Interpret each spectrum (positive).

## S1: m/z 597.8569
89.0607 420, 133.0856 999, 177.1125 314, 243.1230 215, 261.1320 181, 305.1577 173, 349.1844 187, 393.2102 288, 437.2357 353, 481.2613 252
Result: Fragments with one fitting formula: 89.0607 C4H9O2+. Commonly read as 89.0607 (polyethylene glycol unit), though other structures fit. RT = 4.3 min

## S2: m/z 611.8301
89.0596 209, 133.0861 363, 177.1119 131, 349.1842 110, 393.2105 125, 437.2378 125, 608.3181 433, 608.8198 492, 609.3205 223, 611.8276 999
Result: Fragments with one fitting formula: 89.0596 C4H9O2+. Commonly read as 89.0596 (polyethylene glycol unit), though other structures fit. RT = 4.3 min

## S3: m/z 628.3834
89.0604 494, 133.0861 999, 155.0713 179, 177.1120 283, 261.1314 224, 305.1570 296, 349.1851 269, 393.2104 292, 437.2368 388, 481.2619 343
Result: Fragments with one fitting formula: 89.0604 C4H9O2+. Commonly read as 89.0604 (polyethylene glycol unit), though other structures fit. Tentative formulas, best first: C36H54NO8+ (93% of fragment height). RT = 4.4 min

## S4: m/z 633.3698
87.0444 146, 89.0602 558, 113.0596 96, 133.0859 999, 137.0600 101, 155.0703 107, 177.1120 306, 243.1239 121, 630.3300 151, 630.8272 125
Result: Fragments with one fitting formula: 89.0602 C4H9O2+, 87.0444 C4H7O2+. Commonly read as 89.0602 (polyethylene glycol unit), though other structures fit. RT = 4.4 min

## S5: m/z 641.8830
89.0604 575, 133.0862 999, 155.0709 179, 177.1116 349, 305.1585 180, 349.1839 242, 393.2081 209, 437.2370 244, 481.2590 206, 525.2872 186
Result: Fragments with one fitting formula: 89.0604 C4H9O2+. Commonly read as 89.0604 (polyethylene glycol unit), though other structures fit. RT = 4.4 min

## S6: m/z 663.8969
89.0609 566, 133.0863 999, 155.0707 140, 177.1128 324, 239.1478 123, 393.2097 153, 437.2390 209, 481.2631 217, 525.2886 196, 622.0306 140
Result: Fragments with one fitting formula: 89.0609 C4H9O2+. Commonly read as 89.0609 (polyethylene glycol unit), though other structures fit. RT = 4.4 min

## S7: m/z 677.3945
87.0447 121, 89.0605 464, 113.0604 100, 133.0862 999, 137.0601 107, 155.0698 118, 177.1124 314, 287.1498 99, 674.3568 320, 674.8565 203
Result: Fragments with one fitting formula: 89.0605 C4H9O2+, 87.0447 C4H7O2+. Commonly read as 89.0605 (polyethylene glycol unit), though other structures fit. RT = 4.5 min

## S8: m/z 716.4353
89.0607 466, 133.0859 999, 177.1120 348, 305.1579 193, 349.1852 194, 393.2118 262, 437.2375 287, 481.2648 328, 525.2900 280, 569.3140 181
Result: Fragments with one fitting formula: 89.0607 C4H9O2+. Commonly read as 89.0607 (polyethylene glycol unit), though other structures fit. Tentative formulas, best first: C40H62NO10+ (100% of fragment height). RT = 4.5 min

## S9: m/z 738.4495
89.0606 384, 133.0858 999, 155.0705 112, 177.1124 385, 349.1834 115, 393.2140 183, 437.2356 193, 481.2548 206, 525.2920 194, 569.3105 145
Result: Fragments with one fitting formula: 89.0606 C4H9O2+. Commonly read as 89.0606 (polyethylene glycol unit), though other structures fit. RT = 4.5 min

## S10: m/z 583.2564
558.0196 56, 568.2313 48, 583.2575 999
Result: Ion formula probably C30H40NaO10+. This ion alone may not settle the call. RT = 4.9 min

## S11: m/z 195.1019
103.0555 425 C8H7+ loss of C3H8O3, 105.0448 174, 105.0706 313 C8H9+ loss of C3H6O3, 107.0496 999 C7H7O+ loss of C4H8O2, 115.0554 333 C9H7+ loss of C2H8O3, 120.0574 199, 135.0807 207 C9H11O+ loss of C2H4O2, 138.0666 358, 147.0456 192 C9H7O2+ loss of C2H8O, 163.0769 142 C10H11O2+ loss of CH4O
Result: Ion C11H15O3+, likely [M+H]+ of C11H14O3; structure open. Estimated probability 0.76. RT = 5.3 min

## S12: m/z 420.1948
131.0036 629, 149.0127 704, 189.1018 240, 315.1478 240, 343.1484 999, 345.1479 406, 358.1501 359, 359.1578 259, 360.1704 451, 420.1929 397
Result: Ion formula probably C20H31NNaO7+. This ion alone may not settle the call. RT = 5.4 min

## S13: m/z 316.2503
85.0292 528 C4H5O2+, 105.0348 284 C7H5O+, 149.0090 50, 149.0594 999 C9H9O2+, 150.0650 90, 173.1408 54, 257.1788 70, 316.2466 296 C17H34NO4+ precursor
Result: Ion formula probably C17H34NO4+. Estimated probability 0.69. RT = 5.4 min

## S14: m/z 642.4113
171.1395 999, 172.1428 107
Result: Tentative formulas, best first: C36H56N3O7+ (96% of fragment height). RT = 6.0 min

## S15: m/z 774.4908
133.0869 59, 171.1393 999 C10H19O2+, 172.1433 110, 757.4651 50 C36H69O16+ loss of NH3, 774.4910 76 C36H72NO16+ precursor
Result: Tentatively CCCCCCCC(=O)OCCOCCOCCOCCOCCOCCOCCOCCOCCOCCOCCOC(=O)CCCCC(=O)O (C36H68O16, [M+NH4]+). Estimated probability 0.68. RT = 6.1 min.
Structure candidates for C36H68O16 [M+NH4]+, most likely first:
CCCCCCCC(=O)OCCOCCOCCOCCOCCOCCOCCOCCOCCOCCOCCOC(=O)CCCCC(=O)O: 68%
something else: 32%

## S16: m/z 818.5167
133.0870 75, 171.1393 999 C10H19O2+, 172.1432 101, 801.4888 49 C38H73O17+ loss of NH3, 818.5147 85 C38H76NO17+ precursor
Result: Ion C38H76NO17+, likely [M+NH4]+ of C38H72O17; structure open. Estimated probability 0.76. RT = 6.1 min.
Structure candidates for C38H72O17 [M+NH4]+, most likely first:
CCCCCCCC(=O)OCCOCCOCCOCCOCCOCCOCCOCCOCCOCCOCCOCCOC(=O)CCCCC(=O)O: 50%
CCCCC(CC)C(=O)OCCOCCOCCOCCOCCOCCOCCOCCOCCOCCOCCOCCOC(=O)CCCCC(=O)O: 4%
something else: 46%

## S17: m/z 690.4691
133.0886 60, 171.1390 999 C10H19O2+ (*CCOC(=O)CCCCCCC), 172.1421 177
Result: [M+NH4]+ of C32H64O14, probably CCCCCCCC(=O)OCCOCCOCCOCCOCCOCCOCCOCCOCCOCCOCCOCCO. Likely class: Fatty Acyls. Estimated probability 0.76. RT = 6.2 min.
Structure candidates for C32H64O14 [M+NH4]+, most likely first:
CCCCCCCC(=O)OCCOCCOCCOCCOCCOCCOCCOCCOCCOCCOCCOCCO: 76%
something else: 24%

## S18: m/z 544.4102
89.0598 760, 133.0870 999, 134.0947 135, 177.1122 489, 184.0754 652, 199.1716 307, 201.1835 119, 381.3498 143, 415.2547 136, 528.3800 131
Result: Fragments with one fitting formula: 89.0598 C4H9O2+. Commonly read as 89.0598 (polyethylene glycol unit), though other structures fit. RT = 6.4 min

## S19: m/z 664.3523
188.0940 96 C8H14NO4+, 199.1699 47 C12H23O2+, 203.1809 78 C15H23+, 220.0403 112, 268.0589 45, 304.0823 56, 326.0641 44, 361.2780 999, 362.2817 276, 622.0375 100
Result: Ion C31H55NO12P+, likely [M+H]+ of C31H54NO12P; structure open. Estimated probability 0.88. RT = 6.6 min.
Structure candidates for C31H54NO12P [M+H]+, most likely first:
CCCCCC=CCC=CCC=CCC=CCCCC(=O)OC(CO)COP(=O)(O)OCCNCC1(O)OCC(O)C(O)C1O (in silico): 15%
CCCCCC=CCC=CCC=CCC=CCCCC(=O)OCC(O)COP(=O)(O)OCCNCC1(O)OCC(O)C(O)C1O (in silico): 6%
something else: 79%

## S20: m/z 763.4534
133.0873 27, 177.1151 9, 184.0750 8, 199.1716 60 C12H23O2+, 200.1755 34, 201.1777 13, 227.2028 65 C14H27O2+, 228.2063 8, 759.7670 6, 763.4540 999 C36H68NaO15+ precursor
Result: Ion C36H68NaO15+, likely [M+Na]+ of C36H68O15; structure open. This ion alone may not settle the call. Estimated probability 0.80. RT = 6.7 min

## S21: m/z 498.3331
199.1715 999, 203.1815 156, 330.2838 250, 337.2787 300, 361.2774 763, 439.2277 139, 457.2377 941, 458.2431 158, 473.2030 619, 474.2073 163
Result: No confident match or formula. RT = 6.8 min

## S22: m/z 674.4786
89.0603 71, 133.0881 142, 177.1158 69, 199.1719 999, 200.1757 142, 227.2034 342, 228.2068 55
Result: Fragments with one fitting formula: 89.0603 C4H9O2+. Tentative formulas, best first: C36H68NO10+ (95% of fragment height). RT = 6.8 min

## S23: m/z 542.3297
104.1083 250 C5H14NO+, 125.0014 60 C2H6O4P+, 184.0758 999, 185.0789 53, 483.2549 141 C25H40O7P+ loss of C3H9N, 526.3365 52
Result: Probably LPC 20:5, C28H48NO7P, as [M+H]+. Estimated probability 0.81. RT = 6.8 min

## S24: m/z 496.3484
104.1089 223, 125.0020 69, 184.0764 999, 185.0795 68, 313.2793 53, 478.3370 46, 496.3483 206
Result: Tentative formulas, best first: C24H50NO9+ (86% of fragment height). If C24H50NO9+: assigned ions: 478.3370 C24H48NO8+, 184.0764 C12H10NO+, 104.1089 C5H14NO+. RT = 7.0 min

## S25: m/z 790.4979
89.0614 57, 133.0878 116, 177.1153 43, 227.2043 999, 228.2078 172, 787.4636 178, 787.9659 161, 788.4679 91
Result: Ion formula probably C40H72NO14+. RT = 7.0 min

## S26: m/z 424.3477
81.0705 19 C6H9+, 85.0302 478 C4H5O2+, 95.0877 23, 109.1025 29 C8H13+, 123.1191 23, 144.1036 118 C7H14NO2+, 149.0141 22, 263.2402 37 C18H31O+, 365.2770 24, 424.3479 999
Result: Composition C25H46NO4+; not identified further. Likely class: Fatty Acyls. This scan alone may not settle the call. Estimated probability 0.95. RT = 7.2 min

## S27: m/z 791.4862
227.2034 60 C14H27O2+, 228.2070 37, 229.2101 9, 791.4863 999 C38H72NaO15+ precursor
Result: Ion C38H72NaO15+, likely [M+Na]+ of C38H72O15; structure open. This ion alone may not settle the call. Estimated probability 0.72. RT = 7.4 min

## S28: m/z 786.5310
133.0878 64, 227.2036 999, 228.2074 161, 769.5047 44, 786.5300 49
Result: Ion C38H76NO15+, likely [M+NH4]+ of C38H72O15; structure open. Some main peaks are unassigned, so the spectrum may be mixed. RT = 7.4 min

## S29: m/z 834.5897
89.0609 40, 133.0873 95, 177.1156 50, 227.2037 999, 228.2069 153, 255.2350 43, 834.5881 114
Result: Composition C40H84NO16+; not identified further. Some main peaks are unassigned, so the spectrum may be mixed. RT = 7.5 min

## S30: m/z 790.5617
133.0874 89, 227.2035 999 C14H27O2+, 228.2066 155, 790.5633 95
Result: Likely CCCCCCCCCCCC(=O)OCCOCCOCCOCCOCCOCCOCCOCCOCCOCCOCCOCCOCCO or a close isomer (C38H76O15, [M+NH4]+). Likely class: Fatty Acyls. Estimated probability 0.74. RT = 7.5 min.
Structure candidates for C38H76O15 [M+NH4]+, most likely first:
CCCCCCCCCCCC(=O)OCCOCCOCCOCCOCCOCCOCCOCCOCCOCCOCCOCCOCCO: 74%
something else: 26%

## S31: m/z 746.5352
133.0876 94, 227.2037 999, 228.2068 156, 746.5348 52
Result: Composition C36H76NO14+; not identified further. Some main peaks are unassigned, so the spectrum may be mixed. RT = 7.5 min

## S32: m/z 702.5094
133.0872 67, 227.2035 999 C14H27O2+, 228.2070 168, 702.5082 41 C34H72NO13+ precursor
Result: Likely CCCCCCCCCCCC(=O)OCCOCCOCCOCCOCCOCCOCCOCCOCCOCCOCCO or a close isomer (C34H68O13, [M+NH4]+). Likely class: Fatty Acyls. Estimated probability 0.76. RT = 7.5 min.
Structure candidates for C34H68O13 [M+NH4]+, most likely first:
CCCCCCCCCCCC(=O)OCCOCCOCCOCCOCCOCCOCCOCCOCCOCCOCCO: 76%
something else: 24%

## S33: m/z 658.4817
133.0874 69, 227.2033 999 C14H27O2+, 228.2066 170, 255.2345 112 C16H31O2+
Result: Likely CCCCCCCCCCCC(=O)OCCOCCOCCOCCOCCOCCOCCOCCOCCOCCO or a close isomer (C32H64O12, [M+NH4]+). Likely class: Fatty Acyls. Estimated probability 0.74. RT = 7.5 min.
Structure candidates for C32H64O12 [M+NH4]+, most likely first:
CCCCCCCCCCCC(=O)OCCOCCOCCOCCOCCOCCOCCOCCOCCOCCO: 74%
something else: 26%

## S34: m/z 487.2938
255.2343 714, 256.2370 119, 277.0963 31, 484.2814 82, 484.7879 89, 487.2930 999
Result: Ion formula probably C29H44O4P+. This scan alone may not settle the call. RT = 8.0 min

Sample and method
Source given for the study: food metagenome
MS platform: maXis
Study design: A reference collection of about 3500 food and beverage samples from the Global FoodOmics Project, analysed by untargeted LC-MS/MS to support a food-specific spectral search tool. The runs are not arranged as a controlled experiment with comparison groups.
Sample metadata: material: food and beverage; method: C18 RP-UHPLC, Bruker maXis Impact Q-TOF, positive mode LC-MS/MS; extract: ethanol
Title: Global Foodomics dataset 3500
Tags: food
Accession: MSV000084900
